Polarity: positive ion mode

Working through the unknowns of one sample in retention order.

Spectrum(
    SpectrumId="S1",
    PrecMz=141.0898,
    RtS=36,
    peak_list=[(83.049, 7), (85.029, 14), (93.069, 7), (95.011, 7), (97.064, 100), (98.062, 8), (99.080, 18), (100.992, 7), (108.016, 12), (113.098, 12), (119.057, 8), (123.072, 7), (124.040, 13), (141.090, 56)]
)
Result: Losses from the precursor: C2H2O to 99.080. Small ions: 97.064 C6H9O+, 83.049 C5H7O+. No confident formula. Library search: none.

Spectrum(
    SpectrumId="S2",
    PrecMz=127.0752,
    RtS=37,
    peak_list=[(79.054, 10, "C6H7+"), (81.031, 3), (81.068, 3), (83.048, 8), (84.958, 5), (85.028, 13, "C4H5O2+"), (85.065, 4, "C5H9O+"), (86.032, 4), (99.081, 26, "C6H11O+"), (108.044, 4), (109.063, 4), (119.021, 4), (127.074, 100, "precursor")]
)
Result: The ion is C7H11O2+. This scan alone may not settle the call.

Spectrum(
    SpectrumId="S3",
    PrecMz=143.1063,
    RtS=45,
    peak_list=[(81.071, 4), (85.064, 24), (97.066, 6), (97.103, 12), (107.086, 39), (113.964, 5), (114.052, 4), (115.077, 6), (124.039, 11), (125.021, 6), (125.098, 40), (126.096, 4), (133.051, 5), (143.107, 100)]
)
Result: The ion is C8H15O2+. This scan alone may not settle the call.

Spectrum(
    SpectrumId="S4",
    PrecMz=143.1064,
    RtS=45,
    peak_list=[(83.084, 5, "C6H11+"), (85.064, 14, "C5H9O+"), (97.068, 4), (97.101, 15, "C7H13+"), (98.064, 2), (99.043, 3, "C5H7O2+"), (107.088, 11), (111.020, 3), (122.056, 2), (124.040, 3), (125.095, 64, "C8H13O+"), (130.019, 3), (132.954, 2), (143.106, 100, "precursor")]
)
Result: Likely formula C8H14O2 ([M+H]+, ion C8H15O2+). This scan alone may not settle the call.
Chance of each structure for C8H14O2 [M+H]+: gamma-Octanolactone, CCCCC1CCC(=O)O1 (0.09); 3,6-Octanedione, CCC(=O)CCC(=O)CC (0.04); 6-methylheptane-2,5-dione, CC(=O)CCC(=O)C(C)C (0.03); 3-methylheptane-2,6-dione, CC(=O)CCC(C)C(C)=O (0.03); 2,5-Octanedione, CCCC(=O)CCC(C)=O (0.03); other (0.78)

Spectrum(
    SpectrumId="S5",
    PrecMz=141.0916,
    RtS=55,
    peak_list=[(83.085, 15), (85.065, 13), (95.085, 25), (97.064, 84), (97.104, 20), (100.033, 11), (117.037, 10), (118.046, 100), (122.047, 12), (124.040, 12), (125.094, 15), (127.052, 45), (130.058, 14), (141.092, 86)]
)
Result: Losses from the precursor: CH2O2 to 95.085. Small ions: 95.085 C7H11+. No confident formula. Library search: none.

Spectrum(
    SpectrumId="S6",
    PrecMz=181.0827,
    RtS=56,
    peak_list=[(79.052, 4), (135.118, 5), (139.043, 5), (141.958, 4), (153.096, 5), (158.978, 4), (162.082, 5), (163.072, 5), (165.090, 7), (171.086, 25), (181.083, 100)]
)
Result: Ion formula probably C8H14NaO3+. This scan alone may not settle the call.

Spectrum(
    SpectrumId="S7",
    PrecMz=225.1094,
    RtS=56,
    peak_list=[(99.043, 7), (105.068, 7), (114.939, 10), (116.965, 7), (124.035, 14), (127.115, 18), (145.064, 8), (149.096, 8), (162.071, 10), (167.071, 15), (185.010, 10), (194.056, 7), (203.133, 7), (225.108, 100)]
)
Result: Ion formula probably C10H18NaO4+. This scan alone may not settle the call.

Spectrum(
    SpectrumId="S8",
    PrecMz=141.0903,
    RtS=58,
    peak_list=[(81.071, 11), (95.084, 14, "C7H11+"), (97.064, 100, "C6H9O+"), (98.062, 13), (99.079, 10, "C6H11O+"), (100.037, 7), (118.047, 43), (123.083, 11), (125.094, 13), (126.029, 7), (127.051, 18), (132.053, 7), (138.048, 8), (141.092, 33, "precursor")]
)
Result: The ion is C8H13O2+. This scan alone may not settle the call.

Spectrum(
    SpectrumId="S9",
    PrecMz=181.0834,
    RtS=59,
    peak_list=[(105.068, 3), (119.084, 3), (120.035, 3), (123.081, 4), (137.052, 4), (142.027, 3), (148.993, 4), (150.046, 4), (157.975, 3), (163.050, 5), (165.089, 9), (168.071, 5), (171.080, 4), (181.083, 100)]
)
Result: Ion formula probably C8H14NaO3+. This scan alone may not settle the call.

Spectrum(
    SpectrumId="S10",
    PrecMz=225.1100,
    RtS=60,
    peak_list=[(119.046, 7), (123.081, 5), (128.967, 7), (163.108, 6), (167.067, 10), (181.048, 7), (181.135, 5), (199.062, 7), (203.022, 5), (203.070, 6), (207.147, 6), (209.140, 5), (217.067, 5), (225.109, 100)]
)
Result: Ion formula probably C10H18NaO4+. This scan alone may not settle the call.

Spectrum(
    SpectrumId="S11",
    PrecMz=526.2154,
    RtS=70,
    peak_list=[(110.038, 9), (145.053, 16), (153.046, 15), (154.078, 11, "C12H10+•"), (185.081, 100, "C9H13O4+"), (186.088, 13), (278.985, 11, "C7H5NO11+•"), (295.002, 12), (347.135, 13, "C18H21NO6+•"), (354.074, 11), (372.084, 10), (434.111, 10), (451.528, 9), (526.222, 13)]
)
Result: Ion formula probably C21H36NO14+. This scan alone may not settle the call.

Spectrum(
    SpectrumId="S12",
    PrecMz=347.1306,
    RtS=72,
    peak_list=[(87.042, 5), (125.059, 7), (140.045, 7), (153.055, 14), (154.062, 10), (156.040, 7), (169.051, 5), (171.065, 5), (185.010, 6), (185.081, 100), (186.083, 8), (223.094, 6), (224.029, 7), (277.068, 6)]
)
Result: Small ions: 153.055 C8H9O3+, 140.045 C5H6N3O2+. No confident formula. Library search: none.

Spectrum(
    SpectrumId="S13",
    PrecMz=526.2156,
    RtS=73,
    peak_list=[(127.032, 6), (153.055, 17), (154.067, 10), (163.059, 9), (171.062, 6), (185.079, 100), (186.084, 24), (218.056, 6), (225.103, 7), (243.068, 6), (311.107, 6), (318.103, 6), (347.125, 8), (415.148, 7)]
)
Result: Ion formula probably C21H36NO14+. This scan alone may not settle the call. Much of the strong signal is not assigned to this ion.

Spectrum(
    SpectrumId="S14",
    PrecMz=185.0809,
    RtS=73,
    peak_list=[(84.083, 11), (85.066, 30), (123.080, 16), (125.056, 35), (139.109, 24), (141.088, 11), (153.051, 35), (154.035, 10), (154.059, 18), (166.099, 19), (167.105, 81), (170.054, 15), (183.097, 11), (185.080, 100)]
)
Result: Small ions: 123.080 C8H11O+. No confident formula. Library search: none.

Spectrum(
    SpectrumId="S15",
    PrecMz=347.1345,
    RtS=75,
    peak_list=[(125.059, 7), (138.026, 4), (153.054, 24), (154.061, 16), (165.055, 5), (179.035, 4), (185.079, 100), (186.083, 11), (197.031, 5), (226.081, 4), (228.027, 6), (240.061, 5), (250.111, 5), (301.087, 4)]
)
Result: Ion formula probably C15H23O9+. Much of the strong signal is not assigned to this ion.

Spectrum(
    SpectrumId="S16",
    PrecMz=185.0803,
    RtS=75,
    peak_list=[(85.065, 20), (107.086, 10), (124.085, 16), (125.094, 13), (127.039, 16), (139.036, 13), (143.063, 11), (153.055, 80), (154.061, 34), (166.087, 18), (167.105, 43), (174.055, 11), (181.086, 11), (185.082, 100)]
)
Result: Ion formula probably C9H13O4+.

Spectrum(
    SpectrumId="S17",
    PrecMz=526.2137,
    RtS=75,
    peak_list=[(85.028, 8, "C4H5O2+"), (97.028, 7, "C5H5O2+"), (125.093, 7), (139.040, 11), (151.004, 7), (153.053, 19), (154.045, 8), (185.081, 100, "C9H13O4+"), (225.090, 9, "C15H13O2+"), (323.147, 11), (325.133, 12), (329.126, 8), (347.132, 7, "C15H23O9+"), (358.088, 7)]
)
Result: Likely formula C21H32O14 ([M+NH4]+, ion C21H36NO14+).

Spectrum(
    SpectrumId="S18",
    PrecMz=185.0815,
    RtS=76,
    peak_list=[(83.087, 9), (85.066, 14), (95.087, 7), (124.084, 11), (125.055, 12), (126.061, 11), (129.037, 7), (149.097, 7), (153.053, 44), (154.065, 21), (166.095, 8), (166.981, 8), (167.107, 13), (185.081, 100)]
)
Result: Ion formula probably C9H13O4+. This scan alone may not settle the call.

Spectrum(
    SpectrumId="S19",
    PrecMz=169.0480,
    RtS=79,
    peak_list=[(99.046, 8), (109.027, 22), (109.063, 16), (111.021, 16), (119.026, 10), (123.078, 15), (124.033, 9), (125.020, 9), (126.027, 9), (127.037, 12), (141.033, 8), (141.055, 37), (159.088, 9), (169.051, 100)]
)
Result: Losses from the precursor: C2H2O to 127.037, C2H4O2 to 109.027. No confident formula. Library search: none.

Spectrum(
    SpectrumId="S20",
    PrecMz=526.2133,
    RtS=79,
    peak_list=[(125.061, 17), (153.054, 35, "C8H9O3+"), (159.036, 8), (185.080, 100, "C9H13O4+"), (186.081, 12), (241.141, 10), (267.118, 15), (269.142, 10), (271.096, 10, "C16H15O4+"), (272.094, 10), (284.104, 8), (311.147, 9, "C16H23O6+"), (339.114, 12), (347.135, 8)]
)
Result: Likely formula C21H32O14 ([M+NH4]+, ion C21H36NO14+). This scan alone may not settle the call.

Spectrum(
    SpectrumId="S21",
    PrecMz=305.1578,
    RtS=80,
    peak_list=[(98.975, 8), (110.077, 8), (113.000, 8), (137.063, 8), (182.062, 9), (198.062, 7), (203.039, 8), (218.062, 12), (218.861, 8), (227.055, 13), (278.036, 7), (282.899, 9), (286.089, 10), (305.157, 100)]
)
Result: Ion formula probably C12H26NaO7+. This ion alone may not settle the call.

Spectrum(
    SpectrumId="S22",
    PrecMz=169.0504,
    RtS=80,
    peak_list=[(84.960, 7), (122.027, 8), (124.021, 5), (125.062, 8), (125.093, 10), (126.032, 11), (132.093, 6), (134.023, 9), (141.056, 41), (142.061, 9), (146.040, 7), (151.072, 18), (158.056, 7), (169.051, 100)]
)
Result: Losses from the precursor: CO to 141.056. No confident formula. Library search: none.

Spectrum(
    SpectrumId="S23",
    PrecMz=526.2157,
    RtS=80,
    peak_list=[(85.029, 6), (153.052, 10), (163.062, 9), (185.081, 100, "C9H13O4+"), (185.126, 8), (186.083, 21), (225.054, 6, "C14H9O3+"), (267.124, 6), (291.080, 8), (292.088, 8, "C7H18NO11+"), (325.139, 12), (328.152, 6), (347.146, 11), (348.130, 9)]
)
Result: Ion formula probably C21H36NO14+. This scan alone may not settle the call.

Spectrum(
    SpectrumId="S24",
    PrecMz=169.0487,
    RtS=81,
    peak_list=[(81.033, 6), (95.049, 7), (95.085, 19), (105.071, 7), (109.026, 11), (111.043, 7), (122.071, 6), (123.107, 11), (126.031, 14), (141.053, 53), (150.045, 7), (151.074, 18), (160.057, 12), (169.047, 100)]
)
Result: Losses from the precursor: CO to 141.053, C2H2O3 to 95.049. Small ions: 81.033 C5H5O+. No confident formula. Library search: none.

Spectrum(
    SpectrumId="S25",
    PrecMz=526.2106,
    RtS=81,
    peak_list=[(153.053, 19), (155.065, 6), (170.059, 8, "C11H8NO+"), (185.081, 100, "C9H13O4+"), (186.081, 15), (187.084, 6), (217.040, 7), (267.125, 8), (283.122, 6), (283.152, 7), (303.097, 7), (347.131, 16), (425.178, 5), (478.691, 6)]
)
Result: Ion formula probably C21H36NO14+. This scan alone may not settle the call.

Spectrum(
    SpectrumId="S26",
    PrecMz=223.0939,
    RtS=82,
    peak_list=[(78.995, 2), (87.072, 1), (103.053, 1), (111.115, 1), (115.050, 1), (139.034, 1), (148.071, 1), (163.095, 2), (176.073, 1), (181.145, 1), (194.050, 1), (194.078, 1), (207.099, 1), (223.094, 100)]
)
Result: Ion formula probably C10H16NaO4+. This scan alone may not settle the call.

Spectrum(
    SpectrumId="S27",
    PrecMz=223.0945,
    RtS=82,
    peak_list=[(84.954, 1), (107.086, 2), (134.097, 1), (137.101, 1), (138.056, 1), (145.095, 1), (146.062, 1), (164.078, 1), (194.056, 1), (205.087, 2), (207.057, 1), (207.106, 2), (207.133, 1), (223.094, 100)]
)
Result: Ion formula probably C10H16NaO4+. This scan alone may not settle the call.

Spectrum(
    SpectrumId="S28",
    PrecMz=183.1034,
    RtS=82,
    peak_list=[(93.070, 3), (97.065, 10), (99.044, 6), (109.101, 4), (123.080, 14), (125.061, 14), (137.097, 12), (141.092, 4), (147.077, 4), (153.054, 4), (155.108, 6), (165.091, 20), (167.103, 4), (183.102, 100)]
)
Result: Losses from the precursor: CO to 155.108, C2H2O to 141.092, CH2O2 to 137.097. Small ions: 109.101 C8H13+, 97.065 C6H9O+. No confident formula. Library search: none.

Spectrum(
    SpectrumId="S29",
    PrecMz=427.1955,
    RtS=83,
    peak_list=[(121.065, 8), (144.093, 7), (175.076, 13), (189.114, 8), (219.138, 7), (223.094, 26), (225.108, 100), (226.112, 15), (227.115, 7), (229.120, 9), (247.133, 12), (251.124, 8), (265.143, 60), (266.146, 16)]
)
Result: Losses from the precursor: C6H10O5 to 265.143. Small ions: 121.065 C8H9O+. No confident formula. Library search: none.
